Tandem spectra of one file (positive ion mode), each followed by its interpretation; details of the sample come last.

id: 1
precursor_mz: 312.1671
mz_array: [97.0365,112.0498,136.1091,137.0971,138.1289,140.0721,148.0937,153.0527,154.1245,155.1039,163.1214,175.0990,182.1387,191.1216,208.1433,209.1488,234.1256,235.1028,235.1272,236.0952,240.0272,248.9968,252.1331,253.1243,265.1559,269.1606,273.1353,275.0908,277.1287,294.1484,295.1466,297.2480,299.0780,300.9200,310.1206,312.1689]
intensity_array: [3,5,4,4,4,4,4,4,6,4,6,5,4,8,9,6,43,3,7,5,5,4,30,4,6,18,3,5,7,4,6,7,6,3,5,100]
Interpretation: Losses from the precursor: H2O + NH3 to 277.1287, HNCO to 269.1606. tR 1.9 min.

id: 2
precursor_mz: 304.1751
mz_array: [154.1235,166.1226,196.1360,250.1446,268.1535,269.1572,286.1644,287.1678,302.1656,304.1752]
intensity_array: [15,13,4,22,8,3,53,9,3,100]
assignment: [null,"C10H16NO+",null,null,"C14H22NO4+ (loss of 2 H2O)",null,"C14H24NO5+ (loss of H2O)",null,null,"precursor"]
Interpretation: Ion formula probably C14H26NO6+. This scan alone may not settle the call. tR 2.0 min.
Candidates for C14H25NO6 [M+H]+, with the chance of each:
CC(C)CC1CC(=O)N(CC2(O)OCC(O)C(O)C2O)C1, p=0.27
CCCCC1CCN(CC2(O)OCC(O)C(O)C2O)C1=O, p=0.06
CC(C)CC1CCN(CC2(O)OCC(O)C(O)C2O)C1=O, p=0.06
CC(C)CC1CC(=O)N(CC2(O)OC(CO)C(O)C2O)C1 (in silico), p=0.03
not listed, p=0.58

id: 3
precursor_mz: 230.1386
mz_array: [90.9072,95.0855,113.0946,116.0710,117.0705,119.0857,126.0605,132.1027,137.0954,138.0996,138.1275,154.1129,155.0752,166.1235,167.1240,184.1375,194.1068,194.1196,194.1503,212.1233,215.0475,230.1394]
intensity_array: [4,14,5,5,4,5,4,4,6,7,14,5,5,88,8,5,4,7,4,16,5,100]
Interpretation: Ion formula C11H20NO4+; adduct and structure open. This scan alone may not settle the call. tR 2.0 min.

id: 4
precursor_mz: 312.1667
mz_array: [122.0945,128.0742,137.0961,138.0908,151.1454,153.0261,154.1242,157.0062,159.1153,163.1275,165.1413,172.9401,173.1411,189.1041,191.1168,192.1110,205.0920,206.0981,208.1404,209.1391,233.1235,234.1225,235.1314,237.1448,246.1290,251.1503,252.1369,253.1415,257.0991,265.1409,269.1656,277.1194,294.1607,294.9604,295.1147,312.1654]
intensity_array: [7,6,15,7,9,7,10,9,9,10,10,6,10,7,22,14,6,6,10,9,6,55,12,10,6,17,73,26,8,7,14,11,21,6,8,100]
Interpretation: Fragments with one fitting formula: 138.0908 C8H12NO+, 137.0961 C9H13O+. tR 2.0 min.

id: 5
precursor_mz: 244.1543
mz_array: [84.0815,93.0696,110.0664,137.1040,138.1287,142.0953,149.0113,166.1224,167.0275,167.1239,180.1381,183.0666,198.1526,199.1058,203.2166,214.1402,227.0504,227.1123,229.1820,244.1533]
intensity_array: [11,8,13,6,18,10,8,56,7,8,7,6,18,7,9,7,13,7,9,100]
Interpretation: Ion formula probably C12H22NO4+. tR 2.0 min.

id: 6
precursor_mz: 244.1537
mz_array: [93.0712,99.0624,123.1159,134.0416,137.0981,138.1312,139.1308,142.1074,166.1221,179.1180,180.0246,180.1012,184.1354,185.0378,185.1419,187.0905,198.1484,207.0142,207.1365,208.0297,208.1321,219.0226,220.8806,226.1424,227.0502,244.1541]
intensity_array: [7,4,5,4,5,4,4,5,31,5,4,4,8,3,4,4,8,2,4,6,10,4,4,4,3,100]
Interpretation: Ion formula probably C12H22NO4+. tR 2.0 min.

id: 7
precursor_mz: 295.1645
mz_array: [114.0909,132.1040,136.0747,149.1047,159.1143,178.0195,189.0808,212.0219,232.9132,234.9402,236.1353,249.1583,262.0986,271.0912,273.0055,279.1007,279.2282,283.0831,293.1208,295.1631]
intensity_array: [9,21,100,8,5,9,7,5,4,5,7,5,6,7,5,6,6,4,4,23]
assignment: ["C6H12NO+",null,"C8H10NO+",null,null,null,null,null,null,null,null,"C14H21N2O2+ (loss of CH2O2)",null,null,null,null,null,null,null,"precursor"]
Interpretation: C15H23N2O4+; most likely C15H22N2O4 as [M+H]+. No structure assigned. Class: Carboxylic acids and derivatives. tR 2.0 min.
Candidates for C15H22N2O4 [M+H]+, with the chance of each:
H-Tyr-Leu-OH, CC(C)CC(NC(=O)C(N)Cc1ccc(O)cc1)C(=O)O, p=0.11
not listed, p=0.89

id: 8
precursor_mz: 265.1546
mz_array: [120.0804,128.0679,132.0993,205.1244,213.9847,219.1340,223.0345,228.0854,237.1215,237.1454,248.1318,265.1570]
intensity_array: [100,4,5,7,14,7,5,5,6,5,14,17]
assignment: ["C8H10N+",null,null,null,null,null,null,null,null,null,null,"precursor"]
Interpretation: Ion formula probably C14H21N2O3+. tR 2.1 min.

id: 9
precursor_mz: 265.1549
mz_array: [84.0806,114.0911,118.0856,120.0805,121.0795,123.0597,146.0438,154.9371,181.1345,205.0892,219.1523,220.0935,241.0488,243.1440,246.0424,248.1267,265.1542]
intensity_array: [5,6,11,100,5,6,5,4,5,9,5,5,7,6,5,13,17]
assignment: ["C5H10N+","C6H12NO+","C5H12NO2+","C8H10N+",null,null,null,null,null,null,null,null,null,null,null,"C14H18NO3+ (loss of NH3)","precursor"]
Interpretation: C14H21N2O3+; most likely C14H20N2O3 as [M+H]+. No structure assigned. This scan alone may not settle the call. tR 2.1 min.
Candidates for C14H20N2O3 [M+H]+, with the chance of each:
Phenylalanylvaline, CC(C)C(NC(=O)C(N)Cc1ccccc1)C(=O)O, p=0.14
not listed, p=0.86

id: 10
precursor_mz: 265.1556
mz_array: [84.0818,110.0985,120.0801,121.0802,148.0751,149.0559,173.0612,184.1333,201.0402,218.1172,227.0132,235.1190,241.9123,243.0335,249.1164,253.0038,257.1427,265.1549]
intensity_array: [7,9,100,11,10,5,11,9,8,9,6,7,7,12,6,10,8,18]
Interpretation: Fragments with one fitting formula: 148.0751 C9H10NO+, 120.0801 C8H10N+. tR 2.1 min.

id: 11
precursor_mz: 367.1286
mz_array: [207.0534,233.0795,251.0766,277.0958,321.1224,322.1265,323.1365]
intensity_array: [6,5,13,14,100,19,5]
assignment: [null,"C13H13O4+",null,"C17H13N2O2+ (loss of C3H6O3)","C19H17N2O3+ (loss of CH2O2)",null,null]
Interpretation: Ion formula probably C20H19N2O5+. This scan alone may not settle the call. tR 2.1 min.

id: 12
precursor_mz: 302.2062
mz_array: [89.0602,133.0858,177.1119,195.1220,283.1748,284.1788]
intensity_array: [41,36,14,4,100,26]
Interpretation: Reads as magnesium adduct ion (MgC16H31O2Na+). tR 2.1 min.

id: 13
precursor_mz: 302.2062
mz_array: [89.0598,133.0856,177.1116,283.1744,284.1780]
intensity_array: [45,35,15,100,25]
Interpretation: Reads as magnesium adduct ion (MgC16H31O2Na+). tR 2.1 min.

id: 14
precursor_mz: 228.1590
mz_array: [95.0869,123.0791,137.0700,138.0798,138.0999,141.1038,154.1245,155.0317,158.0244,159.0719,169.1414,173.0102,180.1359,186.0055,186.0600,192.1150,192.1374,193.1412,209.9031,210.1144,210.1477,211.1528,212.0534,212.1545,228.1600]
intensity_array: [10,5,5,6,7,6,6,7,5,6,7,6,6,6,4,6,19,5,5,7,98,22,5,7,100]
assignment: [null,null,null,null,null,null,null,null,null,null,null,null,null,null,null,null,"C12H18NO+ (loss of 2 H2O)",null,null,null,"C12H20NO2+ (loss of H2O)",null,null,null,"precursor"]
Interpretation: Ion formula probably C12H22NO3+. tR 2.1 min.

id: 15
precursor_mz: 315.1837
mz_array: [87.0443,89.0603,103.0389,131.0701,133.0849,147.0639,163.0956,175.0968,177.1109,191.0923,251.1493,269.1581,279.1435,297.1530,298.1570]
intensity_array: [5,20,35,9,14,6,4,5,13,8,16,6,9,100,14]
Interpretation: Reads as magnesium adduct ion (MgC15H31O3S+). tR 2.1 min.

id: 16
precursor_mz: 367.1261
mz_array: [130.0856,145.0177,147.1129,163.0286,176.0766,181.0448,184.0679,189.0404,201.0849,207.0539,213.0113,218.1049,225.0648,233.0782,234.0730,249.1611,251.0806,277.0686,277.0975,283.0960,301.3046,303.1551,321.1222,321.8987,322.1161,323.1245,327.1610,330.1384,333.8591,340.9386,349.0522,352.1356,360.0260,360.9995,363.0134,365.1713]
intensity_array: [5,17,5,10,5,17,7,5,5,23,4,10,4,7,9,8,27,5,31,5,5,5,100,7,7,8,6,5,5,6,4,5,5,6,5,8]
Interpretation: Ion formula probably C18H18F3N2O3+. This scan alone may not settle the call. tR 2.1 min.

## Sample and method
Organism: Homo sapiens
Instrument: maXis impact HD
Preparation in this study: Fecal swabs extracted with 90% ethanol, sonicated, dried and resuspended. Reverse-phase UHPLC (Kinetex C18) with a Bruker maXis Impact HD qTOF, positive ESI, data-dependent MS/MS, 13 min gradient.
Extract: 90% ethanol-water
Method: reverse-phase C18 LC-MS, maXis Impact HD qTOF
Material: stool (fecal swab)
Dataset: American Gut Phase 1 - Metabolomics
Repository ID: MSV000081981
